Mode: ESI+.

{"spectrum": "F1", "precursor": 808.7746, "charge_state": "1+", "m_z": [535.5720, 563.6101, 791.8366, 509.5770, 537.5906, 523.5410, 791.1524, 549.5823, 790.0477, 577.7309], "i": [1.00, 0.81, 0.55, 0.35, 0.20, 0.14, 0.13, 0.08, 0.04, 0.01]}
Best ion formula, uncertain: C51H102NO5+. This scan alone may not settle the call. RT 71.6 min.

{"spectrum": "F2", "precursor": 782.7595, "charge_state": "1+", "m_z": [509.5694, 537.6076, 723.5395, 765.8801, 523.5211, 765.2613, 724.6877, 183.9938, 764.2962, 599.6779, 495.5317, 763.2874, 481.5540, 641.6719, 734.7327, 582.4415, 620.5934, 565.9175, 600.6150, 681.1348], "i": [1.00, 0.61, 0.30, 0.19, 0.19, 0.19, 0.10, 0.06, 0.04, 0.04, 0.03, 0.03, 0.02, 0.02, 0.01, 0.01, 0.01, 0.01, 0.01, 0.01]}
Composition C49H100NO5+; not identified further. This scan alone may not settle the call. RT 71.7 min.

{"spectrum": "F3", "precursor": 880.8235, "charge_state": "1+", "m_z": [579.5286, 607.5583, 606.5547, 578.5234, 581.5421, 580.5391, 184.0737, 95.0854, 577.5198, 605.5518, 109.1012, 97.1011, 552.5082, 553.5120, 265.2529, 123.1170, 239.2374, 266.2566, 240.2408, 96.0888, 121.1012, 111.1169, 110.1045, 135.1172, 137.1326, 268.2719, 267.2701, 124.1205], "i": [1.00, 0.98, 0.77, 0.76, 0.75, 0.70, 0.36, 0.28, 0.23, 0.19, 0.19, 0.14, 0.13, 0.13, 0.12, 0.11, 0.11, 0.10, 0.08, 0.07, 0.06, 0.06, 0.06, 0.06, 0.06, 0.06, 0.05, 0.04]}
Fragments with one fitting formula: 137.1326 C10H17+, 135.1172 C10H15+, 123.1170 C9H15+, 121.1012 C9H13+, 111.1169 C8H15+, 109.1012 C8H13+, 97.1011 C7H13+, 95.0854 C7H11+. Formula: undetermined. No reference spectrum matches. RT 71.8 min.

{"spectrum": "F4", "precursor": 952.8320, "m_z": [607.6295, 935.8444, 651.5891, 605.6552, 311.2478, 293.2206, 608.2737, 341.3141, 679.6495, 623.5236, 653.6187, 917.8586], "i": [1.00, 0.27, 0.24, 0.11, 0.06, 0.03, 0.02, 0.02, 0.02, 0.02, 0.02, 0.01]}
Best ion formula, uncertain: C61H110NO6+. This scan alone may not settle the call. RT 71.6 min.

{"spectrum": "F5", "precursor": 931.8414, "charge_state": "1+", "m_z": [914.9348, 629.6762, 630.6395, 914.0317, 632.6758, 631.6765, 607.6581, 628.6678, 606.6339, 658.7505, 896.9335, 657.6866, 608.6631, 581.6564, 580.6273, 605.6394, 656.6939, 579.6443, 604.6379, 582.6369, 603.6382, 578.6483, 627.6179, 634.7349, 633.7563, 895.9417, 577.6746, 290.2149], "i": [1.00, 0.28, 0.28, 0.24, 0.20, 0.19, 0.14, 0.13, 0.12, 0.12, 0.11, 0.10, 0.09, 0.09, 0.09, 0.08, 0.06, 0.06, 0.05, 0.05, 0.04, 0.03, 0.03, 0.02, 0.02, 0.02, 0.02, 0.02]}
Best ion formula, uncertain: C58H111N2O6+. Another ion of the same compound would help confirm this. RT 71.6 min.

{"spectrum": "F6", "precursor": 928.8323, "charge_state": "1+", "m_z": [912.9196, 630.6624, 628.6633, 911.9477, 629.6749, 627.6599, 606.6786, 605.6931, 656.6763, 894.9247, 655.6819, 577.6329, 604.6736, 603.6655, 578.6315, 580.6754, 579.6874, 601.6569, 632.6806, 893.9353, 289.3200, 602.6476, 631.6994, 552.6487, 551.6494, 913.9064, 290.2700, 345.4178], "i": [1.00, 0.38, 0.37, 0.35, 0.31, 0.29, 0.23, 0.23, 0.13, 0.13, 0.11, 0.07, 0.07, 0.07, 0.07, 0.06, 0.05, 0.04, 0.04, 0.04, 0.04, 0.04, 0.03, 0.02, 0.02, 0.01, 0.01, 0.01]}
Best ion formula, uncertain: C59H110NO6+. RT 71.6 min.

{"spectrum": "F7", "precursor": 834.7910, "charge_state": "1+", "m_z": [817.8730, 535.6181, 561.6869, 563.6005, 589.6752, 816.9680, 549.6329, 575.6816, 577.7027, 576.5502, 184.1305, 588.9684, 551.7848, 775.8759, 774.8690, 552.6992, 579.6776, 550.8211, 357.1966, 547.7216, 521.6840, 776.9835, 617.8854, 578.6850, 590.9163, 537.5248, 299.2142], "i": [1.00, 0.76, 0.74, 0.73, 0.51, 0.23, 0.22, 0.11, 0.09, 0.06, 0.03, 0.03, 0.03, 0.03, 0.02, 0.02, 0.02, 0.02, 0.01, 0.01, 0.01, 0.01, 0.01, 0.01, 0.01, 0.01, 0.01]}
Best ion formula, uncertain: C53H104NO5+. RT 71.7 min.

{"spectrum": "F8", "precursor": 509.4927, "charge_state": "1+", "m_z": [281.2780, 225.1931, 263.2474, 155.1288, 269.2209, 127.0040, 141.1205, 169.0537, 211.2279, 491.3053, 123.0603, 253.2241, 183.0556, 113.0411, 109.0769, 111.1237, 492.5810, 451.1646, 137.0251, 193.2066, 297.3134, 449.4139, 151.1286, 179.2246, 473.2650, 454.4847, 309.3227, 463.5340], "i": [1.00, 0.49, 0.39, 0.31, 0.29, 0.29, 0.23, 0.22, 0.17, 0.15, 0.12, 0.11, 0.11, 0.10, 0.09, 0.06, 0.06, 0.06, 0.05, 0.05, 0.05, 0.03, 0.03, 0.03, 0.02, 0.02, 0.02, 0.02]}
Best ion formula, uncertain: C33H65O3+. This scan alone may not settle the call. Much of the strong signal is not assigned to this ion. RT 71.7 min.

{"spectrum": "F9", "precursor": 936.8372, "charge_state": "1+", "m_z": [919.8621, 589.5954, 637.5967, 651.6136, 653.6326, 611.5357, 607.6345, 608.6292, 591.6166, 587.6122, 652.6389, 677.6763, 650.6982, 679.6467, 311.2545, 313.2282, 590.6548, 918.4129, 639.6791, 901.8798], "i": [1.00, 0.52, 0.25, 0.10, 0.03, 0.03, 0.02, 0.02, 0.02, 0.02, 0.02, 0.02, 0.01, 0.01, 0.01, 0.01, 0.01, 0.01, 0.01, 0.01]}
Best ion formula, uncertain: C61H110NO5+. This scan alone may not settle the call. Much of the strong signal is not assigned to this ion. RT 71.7 min.

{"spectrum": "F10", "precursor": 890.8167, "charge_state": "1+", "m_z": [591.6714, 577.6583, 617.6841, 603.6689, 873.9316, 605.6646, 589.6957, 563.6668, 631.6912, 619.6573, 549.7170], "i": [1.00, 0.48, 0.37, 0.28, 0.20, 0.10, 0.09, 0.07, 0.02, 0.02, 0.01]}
Composition C56H108NO6+; not identified further. This scan alone may not settle the call. RT 71.5 min.

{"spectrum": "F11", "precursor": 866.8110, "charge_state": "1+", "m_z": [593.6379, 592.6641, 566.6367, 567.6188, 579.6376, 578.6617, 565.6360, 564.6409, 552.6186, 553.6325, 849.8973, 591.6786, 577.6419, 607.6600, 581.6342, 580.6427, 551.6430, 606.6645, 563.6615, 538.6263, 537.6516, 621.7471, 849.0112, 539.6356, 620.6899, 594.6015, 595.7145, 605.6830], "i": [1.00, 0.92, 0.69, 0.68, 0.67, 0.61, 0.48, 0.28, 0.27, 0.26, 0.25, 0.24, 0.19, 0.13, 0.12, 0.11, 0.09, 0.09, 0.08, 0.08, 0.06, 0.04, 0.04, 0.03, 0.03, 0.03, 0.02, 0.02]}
Best ion formula, uncertain: C54H106NO6+. What was isolated is the M+2 isotope of that ion. RT 71.5 min.

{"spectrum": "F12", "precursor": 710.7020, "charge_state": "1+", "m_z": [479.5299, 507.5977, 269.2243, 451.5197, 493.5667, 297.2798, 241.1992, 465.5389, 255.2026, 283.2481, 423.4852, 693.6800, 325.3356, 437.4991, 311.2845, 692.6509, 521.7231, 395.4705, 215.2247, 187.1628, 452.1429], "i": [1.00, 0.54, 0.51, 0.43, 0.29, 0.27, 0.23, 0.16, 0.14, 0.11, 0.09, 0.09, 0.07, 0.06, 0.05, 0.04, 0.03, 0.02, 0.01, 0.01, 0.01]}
Best ion formula, uncertain: C45H92NO4+. This scan alone may not settle the call. RT 71.5 min.

{"spectrum": "F13", "precursor": 934.8216, "charge_state": "1+", "m_z": [651.5340, 629.5527, 652.5349, 627.5329, 649.5195, 605.5546, 630.5491, 184.0735, 603.5309, 628.5364, 677.5502, 625.5135, 623.4954, 650.5248, 601.5228, 95.0853, 653.5457, 631.5679, 121.1010, 604.5312, 265.2514, 606.5522, 626.5201, 109.1015, 624.5056, 655.5865, 678.5441, 577.5219], "i": [1.00, 0.71, 0.48, 0.44, 0.41, 0.30, 0.30, 0.28, 0.25, 0.23, 0.22, 0.21, 0.20, 0.20, 0.19, 0.18, 0.15, 0.14, 0.14, 0.13, 0.12, 0.11, 0.11, 0.11, 0.10, 0.10, 0.09, 0.09], "ann": ["C43H71O4+", "C41H73O4+", "", "", "C43H69O4+", "C42H71NO+•", "", "C9H12O4+•", "", "", "C45H73O4+", "", "", "", "C42H67NO+•", "C7H11+", "", "C41H75O4+", "C9H13+", "C38H70NO4+", "", "", "", "C8H13+", "", "", "C44H72NO4+", ""]}
Best ion formula, uncertain: C61H108NO5+. Estimated probability 0.80. RT 71.4 min.

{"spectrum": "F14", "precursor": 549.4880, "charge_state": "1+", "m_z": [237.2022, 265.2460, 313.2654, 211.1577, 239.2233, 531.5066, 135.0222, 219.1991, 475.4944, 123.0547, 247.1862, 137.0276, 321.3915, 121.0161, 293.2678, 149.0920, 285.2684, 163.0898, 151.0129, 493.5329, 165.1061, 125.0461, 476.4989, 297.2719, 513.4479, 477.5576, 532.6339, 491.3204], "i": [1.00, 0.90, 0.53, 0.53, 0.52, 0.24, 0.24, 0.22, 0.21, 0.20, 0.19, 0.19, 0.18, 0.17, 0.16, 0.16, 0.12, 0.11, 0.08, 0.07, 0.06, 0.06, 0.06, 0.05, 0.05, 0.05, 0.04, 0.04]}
Composition C35H65O4+; not identified further. This scan alone may not settle the call. RT 71.7 min.

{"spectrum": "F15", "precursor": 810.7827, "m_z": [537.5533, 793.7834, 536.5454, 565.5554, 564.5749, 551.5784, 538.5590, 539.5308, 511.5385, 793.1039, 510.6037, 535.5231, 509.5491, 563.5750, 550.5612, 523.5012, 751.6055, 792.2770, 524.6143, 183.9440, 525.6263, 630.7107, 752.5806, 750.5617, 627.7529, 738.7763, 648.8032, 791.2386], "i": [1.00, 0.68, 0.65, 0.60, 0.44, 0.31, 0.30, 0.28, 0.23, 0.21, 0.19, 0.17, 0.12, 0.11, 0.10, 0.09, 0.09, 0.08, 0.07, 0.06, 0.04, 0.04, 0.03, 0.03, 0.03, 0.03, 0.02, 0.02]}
Best ion formula, uncertain: C51H102NO5+. What was isolated is the M+2 isotope of that ion. RT 71.7 min.

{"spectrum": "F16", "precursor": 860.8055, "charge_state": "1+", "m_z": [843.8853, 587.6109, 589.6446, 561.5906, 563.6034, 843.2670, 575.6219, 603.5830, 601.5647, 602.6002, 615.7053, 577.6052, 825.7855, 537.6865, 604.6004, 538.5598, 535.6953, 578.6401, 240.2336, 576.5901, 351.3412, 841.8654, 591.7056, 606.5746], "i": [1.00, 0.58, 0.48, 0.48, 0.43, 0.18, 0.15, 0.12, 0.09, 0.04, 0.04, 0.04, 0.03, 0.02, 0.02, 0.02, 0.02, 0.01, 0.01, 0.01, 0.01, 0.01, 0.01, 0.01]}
Best ion formula, uncertain: C55H106NO5+. This scan alone may not settle the call. RT 71.8 min.

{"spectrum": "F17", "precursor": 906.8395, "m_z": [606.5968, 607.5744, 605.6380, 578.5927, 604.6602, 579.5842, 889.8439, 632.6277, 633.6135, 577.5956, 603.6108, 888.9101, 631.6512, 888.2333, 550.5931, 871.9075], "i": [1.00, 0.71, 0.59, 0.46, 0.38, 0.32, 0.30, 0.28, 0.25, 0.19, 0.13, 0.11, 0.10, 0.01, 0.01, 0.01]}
Best ion formula, uncertain: C57H110NO6+. What was isolated is the M+2 isotope of that ion. RT 71.8 min.

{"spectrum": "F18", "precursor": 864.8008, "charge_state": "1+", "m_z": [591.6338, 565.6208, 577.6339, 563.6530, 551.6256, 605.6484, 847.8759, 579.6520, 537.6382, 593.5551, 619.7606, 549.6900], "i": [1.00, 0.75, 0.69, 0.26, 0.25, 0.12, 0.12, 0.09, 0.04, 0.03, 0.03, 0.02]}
Best ion formula, uncertain: C54H106NO6+. This scan alone may not settle the call. RT 71.5 min.

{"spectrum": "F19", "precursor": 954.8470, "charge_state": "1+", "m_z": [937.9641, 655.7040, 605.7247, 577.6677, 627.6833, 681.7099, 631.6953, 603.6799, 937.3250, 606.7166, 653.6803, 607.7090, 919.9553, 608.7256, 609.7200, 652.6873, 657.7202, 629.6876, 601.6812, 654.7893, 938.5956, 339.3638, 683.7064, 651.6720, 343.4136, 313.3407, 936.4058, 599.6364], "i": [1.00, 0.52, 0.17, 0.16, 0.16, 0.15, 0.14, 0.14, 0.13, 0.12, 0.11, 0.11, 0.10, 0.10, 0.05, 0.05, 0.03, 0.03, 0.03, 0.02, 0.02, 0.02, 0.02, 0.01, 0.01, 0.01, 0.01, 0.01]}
Best ion formula, uncertain: C61H112NO6+. RT 71.5 min.

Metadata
Organism or sample type: Homo sapiens
Instrument: LTQ Orbitrap Velos
Method: lipidomics, positive mode
Material: Calu-3 2B4 cells
Time: 7 hours
Treatment: mock infection
Data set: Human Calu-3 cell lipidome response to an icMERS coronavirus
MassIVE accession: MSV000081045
